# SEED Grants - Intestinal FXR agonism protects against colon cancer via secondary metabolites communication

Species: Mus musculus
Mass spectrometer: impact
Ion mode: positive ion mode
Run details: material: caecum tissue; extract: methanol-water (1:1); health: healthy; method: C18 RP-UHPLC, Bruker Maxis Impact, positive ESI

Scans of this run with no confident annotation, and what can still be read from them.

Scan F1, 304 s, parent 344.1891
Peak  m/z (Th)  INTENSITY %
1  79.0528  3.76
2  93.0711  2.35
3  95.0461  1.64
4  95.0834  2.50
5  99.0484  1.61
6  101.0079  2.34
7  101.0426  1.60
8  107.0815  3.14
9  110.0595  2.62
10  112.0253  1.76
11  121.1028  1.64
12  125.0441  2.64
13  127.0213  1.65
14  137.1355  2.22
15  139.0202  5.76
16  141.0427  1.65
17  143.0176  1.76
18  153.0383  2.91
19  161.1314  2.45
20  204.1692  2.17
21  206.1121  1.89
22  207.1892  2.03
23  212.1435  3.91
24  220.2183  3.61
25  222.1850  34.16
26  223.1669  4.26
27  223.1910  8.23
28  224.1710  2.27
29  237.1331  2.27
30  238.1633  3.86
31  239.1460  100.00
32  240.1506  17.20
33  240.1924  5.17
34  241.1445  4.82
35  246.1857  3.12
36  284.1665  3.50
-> Formula candidates: C17H30NO4S+ 0.26.

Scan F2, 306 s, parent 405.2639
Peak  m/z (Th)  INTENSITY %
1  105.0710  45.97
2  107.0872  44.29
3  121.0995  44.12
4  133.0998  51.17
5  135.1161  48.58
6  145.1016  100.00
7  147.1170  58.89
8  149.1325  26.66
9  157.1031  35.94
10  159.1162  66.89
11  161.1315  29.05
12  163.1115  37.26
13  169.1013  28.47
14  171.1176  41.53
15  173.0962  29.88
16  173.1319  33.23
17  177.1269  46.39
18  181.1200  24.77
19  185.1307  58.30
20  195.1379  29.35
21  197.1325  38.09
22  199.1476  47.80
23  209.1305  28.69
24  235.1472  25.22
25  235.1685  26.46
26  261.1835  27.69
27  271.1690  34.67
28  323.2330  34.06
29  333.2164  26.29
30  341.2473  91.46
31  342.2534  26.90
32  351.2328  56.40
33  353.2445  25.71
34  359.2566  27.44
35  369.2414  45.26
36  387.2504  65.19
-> Likely formula C24H36O5 ([M+H]+, ion C24H37O5+). Class: Steroids and steroid derivatives. (p = 0.85).
Annotated peaks: 135.1161: C10H15+; 145.1016: C11H13+; 147.1170: C11H15+; 149.1325: C11H17+; 159.1162: C12H15+; 161.1315: C12H17+; 163.1115: C11H15O+; 169.1013: C13H13+; 171.1176: C13H15+; 173.0962: C12H13O+; 173.1319: C13H17+; 177.1269: C12H17O+; 195.1379: C12H19O2+; 197.1325: C15H17+; 199.1476: C15H19+; 235.1685: C15H23O2+; 271.1690: C18H23O2+; 341.2473: C23H33O2+ (CH2O2 + H2O lost); 351.2328: C24H31O2+ (3 H2O lost); 369.2414: C24H33O3+ (2 H2O lost)
Ranked candidates for C24H36O5 [M+H]+: 6,7-diketolithocholic acid, CC(CCC(=O)O)C1CCC2C3C(=O)C(=O)C4CC(O)CCC4(C)C3CCC12C, p=5%; CC(CCC(=O)O)C1CCC2C3CCC4CC(O)C(=O)C(=O)C4(C)C3CCC12C, p=4%; 2beta,3beta-Dihydroxy-6-oxo-5alpha-chol-7-en-24-oic acid, CC(CCC(=O)O)C1CCC2C3=CC(=O)C4CC(O)C(O)CC4(C)C3CCC21C, p=4%; something else, p=87%

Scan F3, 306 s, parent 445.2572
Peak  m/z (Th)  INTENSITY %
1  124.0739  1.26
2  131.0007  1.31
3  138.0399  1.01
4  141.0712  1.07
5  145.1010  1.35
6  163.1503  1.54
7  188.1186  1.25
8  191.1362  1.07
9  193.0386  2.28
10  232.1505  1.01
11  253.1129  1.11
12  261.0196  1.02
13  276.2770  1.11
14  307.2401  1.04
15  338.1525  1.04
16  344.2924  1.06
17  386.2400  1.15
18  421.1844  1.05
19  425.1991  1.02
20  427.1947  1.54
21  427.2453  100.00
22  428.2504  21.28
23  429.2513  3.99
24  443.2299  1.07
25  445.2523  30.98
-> Tentative composition C24H38NaO6+. Another ion of the same compound would help confirm this. (p = 0.58).
Annotated peaks: 427.2453: C24H36NaO5+ (H2O lost); 445.2523: precursor
